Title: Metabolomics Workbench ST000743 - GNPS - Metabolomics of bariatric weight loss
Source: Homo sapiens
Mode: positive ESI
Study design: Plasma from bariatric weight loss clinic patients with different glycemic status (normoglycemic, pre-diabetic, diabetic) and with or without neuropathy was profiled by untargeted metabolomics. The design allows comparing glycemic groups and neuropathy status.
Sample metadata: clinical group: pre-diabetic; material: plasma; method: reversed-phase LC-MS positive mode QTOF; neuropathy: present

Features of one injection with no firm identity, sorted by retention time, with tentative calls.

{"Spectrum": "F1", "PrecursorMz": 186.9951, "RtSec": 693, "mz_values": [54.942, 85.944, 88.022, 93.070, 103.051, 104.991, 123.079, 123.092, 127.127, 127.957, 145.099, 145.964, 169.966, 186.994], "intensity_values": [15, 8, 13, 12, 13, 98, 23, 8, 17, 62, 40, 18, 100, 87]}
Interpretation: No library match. No formula scored well.

{"Spectrum": "F2", "PrecursorMz": 972.9339, "RtSec": 703, "mz_values": [601.520, 603.537, 647.634, 671.644, 671.676, 673.652, 675.667, 699.663, 955.906, 955.979], "intensity_values": [12, 10, 3, 5, 2, 100, 67, 10, 22, 3], "assignment": ["", "C39H71O4+", "", "", "", "C45H85O3+", "C45H87O3+", "C47H87O3+", "C63H119O5+ loss of NH3", ""]}
Interpretation: Tentative composition C63H122NO5+. This ion alone may not settle the call. Confidence 0.87.

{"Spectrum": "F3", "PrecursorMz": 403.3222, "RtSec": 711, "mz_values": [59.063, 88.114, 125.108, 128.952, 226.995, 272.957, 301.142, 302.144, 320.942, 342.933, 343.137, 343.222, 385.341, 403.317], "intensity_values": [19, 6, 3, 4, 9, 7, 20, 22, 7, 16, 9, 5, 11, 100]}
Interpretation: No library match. No formula scored well. Small ions: 125.108 C7H13N2+.
